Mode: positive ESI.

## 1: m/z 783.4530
73.0292|10 C3H5O2+
85.0290|22 C4H5O2+
97.0289|23 C5H5O2+
109.1014|11 C8H13+
111.0807|19 C7H11O+
115.0391|11 C5H7O3+
127.0391|14 C6H7O3+
133.0495|20 C5H9O4+
145.0495|22 C6H9O4+
149.1325|17 C11H17+
161.1324|8 C12H17+
175.1479|9 C13H19+
177.1635|9 C13H21+
189.1638|24 C14H21+
201.1638|22 C15H21+
203.1798|27 C15H23+
205.1593|8 C14H21O+
207.1745|23 C14H23O+
215.1796|7 C16H23+
237.1502|7
389.3180|7
407.3304|17 C29H43O+
413.3038|8 C27H41O3+
425.3397|29 C29H45O2+
441.3368|12 C29H45O3+
453.3362|100 C30H45O3+
471.3463|35 C30H47O4+
627.4626|7 C39H63O6+
Interpretation: [M+H]+ of C41H66O14; probably 3-Ara-28-Glc-Bayogenin, CC1(C)CCC2(C(=O)OC3OC(CO)C(O)C(O)C3O)CCC3(C)C(=CCC4C5(C)CC(O)C(OC6OCC(O)C(O)C6O)C(C)(CO)C5CCC43C)C2C1 or a near isomer. Class: Prenol lipids. It comes off at 327 s.

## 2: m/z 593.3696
69.0706|17 C5H9+
85.0289|15 C4H5O2+
97.0652|10 C6H9O+
109.0651|4 C7H9O+
115.0757|20 C6H11O2+
127.0390|7 C6H7O3+
145.0495|6 C6H9O4+
147.1171|5 C11H15+
167.1063|8 C10H15O2+
175.1116|4
251.1788|6 C19H23+
253.1954|3
269.1899|21 C19H25O+
271.2058|11 C19H27O+
281.2257|9 C21H29+
287.2005|100 C19H27O2+
299.2371|11 C21H31O+
395.2939|5 C27H39O2+
413.3052|11 C27H41O3+
431.3155|78 C27H43O4+
593.3665|5 precursor
Interpretation: Ion C33H53O9+, likely [M+H]+ of C33H52O9; structure open. Class: Steroids and steroid derivatives. It comes off at 332 s.

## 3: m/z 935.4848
85.0290|8 C4H5O2+
91.0395|3
127.0390|7 C6H7O3+
131.0699|3
145.0497|11 C6H9O4+
163.0600|9 C6H11O5+
253.1952|10 C19H25+
271.2054|56 C19H27O+
289.2162|26 C19H29O2+
301.2506|4
395.2949|4 C27H39O2+
413.3033|8 C27H41O3+
431.3158|24 C27H43O4+
449.3259|100 C27H45O5+
611.3767|8 C33H55O10+
Interpretation: Ion C45H75O20+, likely [M+H]+ of C45H74O20; structure open. Class: Steroids and steroid derivatives. It comes off at 325 s.

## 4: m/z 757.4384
69.0339|5 C4H5O+
85.0289|22 C4H5O2+
91.0396|4 C3H7O3+
99.0808|8 C6H11O+
109.0646|4 C7H9O+
115.0755|8 C6H11O2+
127.0390|6 C6H7O3+
145.0497|14 C6H9O4+
163.0600|15 C6H11O5+
167.1067|10 C10H15O2+
184.0735|10 C9H12O4+•
223.1572|4
230.8360|4
253.1949|12 C19H25+
269.1896|11 C19H25O+
271.2056|100 C19H27O+
289.2157|40 C19H29O2+
299.2369|9 C21H31O+
301.2531|5 C21H33O+
307.8888|4
333.2676|4
397.3100|15 C27H41O2+
415.3192|14 C27H43O3+
433.3307|80 C27H45O4+
Interpretation: Ion C39H65O14+, likely [M+H]+ of C39H64O14; structure open. Class: Steroids and steroid derivatives. It comes off at 329 s.

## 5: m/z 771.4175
73.9659|5
74.0535|5
82.9080|7
85.0291|13 C4H5O2+
97.0292|9 C5H5O2+
141.0187|30 C6H5O4+
145.0495|9 C6H9O4+
180.9143|6
235.2154|7
253.1947|19 C19H25+
271.2057|100 C19H27O+
283.2420|10 C21H31+
289.2160|43 C19H29O2+
292.0123|7
328.8957|7
334.7051|15
334.7418|9
334.7651|7
351.9073|8
433.3313|58 C27H45O4+
510.7336|8
543.5805|8
746.1689|11
Interpretation: Ion C39H63O15+, likely [M+H]+ of C39H62O15; structure open. Class: Steroids and steroid derivatives. It comes off at 317 s.

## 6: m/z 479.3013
181.1226|5 C11H17O2+
407.2574|6 C27H35O3+ loss of H8O4
425.2691|20 C27H37O4+ loss of 3 H2O
443.2793|29 C27H39O5+ loss of 2 H2O
461.2897|100 C27H41O6+ loss of H2O
479.3012|58 precursor
Interpretation: Ion C27H43O7+, likely [M+H]+ of C27H42O7; structure open. It comes off at 317 s.

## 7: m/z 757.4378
73.0653|4
85.0290|23 C4H5O2+
97.0285|6 C5H5O2+
109.0650|5 C7H9O+
111.1442|5
115.0750|8 C6H11O2+
127.0388|9 C6H7O3+
145.0497|22 C6H9O4+
163.0598|5 C6H11O5+
167.1067|11 C10H15O2+
184.0735|10 C9H12O4+•
253.1945|14 C19H25+
271.2055|100 C19H27O+
289.2154|43 C19H29O2+
433.3313|63 C27H45O4+
Interpretation: Ion C39H65O14+, likely [M+H]+ of C39H64O14; structure open. Class: Steroids and steroid derivatives. It comes off at 318 s.

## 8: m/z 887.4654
69.0704|7 C5H9+
73.0291|24 C3H5O2+
85.0291|50 C4H5O2+
97.0288|37 C5H5O2+
109.0284|7 C6H5O2+
109.0651|10 C7H9O+
115.0390|35 C5H7O3+
115.0761|8 C6H11O2+
127.0390|28 C6H7O3+
133.0499|32 C5H9O4+
145.0495|47 C6H9O4+
163.0601|16 C6H11O5+
167.1066|21 C10H15O2+
241.0700|9 C11H13O6+
251.1777|7
251.2464|7
259.0810|11 C11H15O7+
269.1902|66 C19H25O+
287.2006|75 C19H27O2+
334.6848|11
334.7229|19
340.7682|7
378.2647|8
413.3052|10 C27H41O3+
431.3157|100 C27H43O4+
557.3539|9 C26H53O12+
746.2542|9
778.6132|7
Interpretation: Ion C44H71O18+, likely [M+H]+ of C44H70O18; structure open. Class: Steroids and steroid derivatives. It comes off at 322 s.

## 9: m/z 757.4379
85.0289|30 C4H5O2+
97.0288|6 C5H5O2+
109.0652|8 C7H9O+
115.0753|6 C6H11O2+
127.0390|11 C6H7O3+
145.0498|27 C6H9O4+
167.1068|17 C10H15O2+
170.1633|3
184.0740|8
253.1945|19 C19H25+
271.2055|100 C19H27O+
283.2427|7 C21H31+
289.2160|39 C19H29O2+
334.7032|8
334.7401|6
433.3311|59 C27H45O4+
561.9149|4
595.3849|5 C33H55O9+
746.3357|4
Interpretation: Ion C39H65O14+, likely [M+H]+ of C39H64O14; structure open. Class: Steroids and steroid derivatives. It comes off at 317 s.

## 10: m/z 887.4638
69.0343|10 C4H5O+
69.0705|5 C5H9+
73.0290|20 C3H5O2+
85.0289|47 C4H5O2+
91.0396|7 C3H7O3+
97.0288|29 C5H5O2+
109.0650|7 C7H9O+
115.0393|32 C5H7O3+
115.0755|11 C6H11O2+
127.0393|25 C6H7O3+
133.0492|29 C5H9O4+
145.0495|49 C6H9O4+
163.0598|15 C6H11O5+
167.1067|26 C10H15O2+
223.0601|8 C11H11O5+
241.0709|13 C11H13O6+
251.1794|10 C19H23+
259.0814|9 C11H15O7+
269.1900|68 C19H25O+
287.2002|69 C19H27O2+
299.2361|10 C21H31O+
392.9882|5
413.3069|5 C27H41O3+
431.3155|100 C27H43O4+
509.3250|4 C32H45O5+
527.3317|5
557.3492|7 C33H49O7+
593.3680|8 C33H53O9+
Interpretation: Ion C44H71O18+, likely [M+H]+ of C44H70O18; structure open. Class: Steroids and steroid derivatives. It comes off at 324 s.

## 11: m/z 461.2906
217.1588|6 C15H21O+
311.2006|5 C21H27O2+
329.2110|9 C21H29O3+
357.2065|6 C22H29O4+
375.2160|3
389.2455|4
407.2579|24 C27H35O3+ loss of 3 H2O
425.2684|100 C27H37O4+ loss of 2 H2O
443.2790|51 C27H39O5+ loss of H2O
461.2898|50 precursor
Interpretation: Ion C27H41O6+, likely [M+H]+ of C27H40O6; structure open. Class: Steroids and steroid derivatives. It comes off at 318 s.

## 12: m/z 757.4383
69.0705|3
85.0289|20 C4H5O2+
109.0654|5 C7H9O+
115.0758|6 C6H11O2+
127.0389|11 C6H7O3+
145.0491|11 C6H9O4+
163.0601|10 C6H11O5+
167.1068|9 C10H15O2+
184.0733|8
253.1955|16 C19H25+
271.2057|100 C19H27O+
283.2427|4 C21H31+
289.2160|40 C19H29O2+
301.2551|3
397.3071|4
415.3238|5
433.3314|84 C27H45O4+
659.1727|3
Interpretation: Ion C39H65O14+, likely [M+H]+ of C39H64O14; structure open. Class: Steroids and steroid derivatives. It comes off at 329 s.

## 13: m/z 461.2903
82.9148|4
101.0603|3
191.1048|3
334.7169|8
334.7543|5
404.7433|3
407.2562|12
425.2672|29 C27H37O4+ loss of 2 H2O
443.2793|100 C27H39O5+ loss of H2O
447.9941|3
461.2907|78 precursor
Interpretation: Tentative composition C27H41O6+. This spectrum alone may not be enough to confirm it. It comes off at 326 s.

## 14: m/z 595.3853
85.0289|6 C4H5O2+
99.0809|6 C6H11O+
115.0756|13 C6H11O2+
137.0783|4
145.0486|5
161.1330|5 C12H17+
253.1942|8 C19H25+
256.2567|4
269.1905|6 C19H25O+
271.2054|21 C19H27O+
289.2162|100 C19H29O2+
334.7002|10
334.7403|8
369.2620|4 C21H37O5+
433.3313|32 C27H45O4+
595.3881|5 precursor
Interpretation: Ion C33H55O9+, likely [M+H]+ of C33H54O9; structure open. Class: Steroids and steroid derivatives. It comes off at 319 s.

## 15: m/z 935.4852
82.9081|4
83.0100|4
85.0290|10 C4H5O2+
114.8557|5
127.0389|5 C6H7O3+
190.1371|5
253.1952|9 C19H25+
271.2054|61 C19H27O+
289.2172|24 C19H29O2+
334.7265|7
376.9623|5
385.3072|4
395.2937|9 C27H39O2+
396.3822|5
413.3046|10 C27H41O3+
431.3144|28 C27H43O4+
433.2549|6 C32H33O+
449.3263|100 C27H45O5+
611.3778|11 C33H55O10+
Interpretation: Ion C45H75O20+, likely [M+H]+ of C45H74O20; structure open. Class: Steroids and steroid derivatives. It comes off at 320 s.

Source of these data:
Species: Allium sativum
Instrument: Orbitrap Fusion
Sample: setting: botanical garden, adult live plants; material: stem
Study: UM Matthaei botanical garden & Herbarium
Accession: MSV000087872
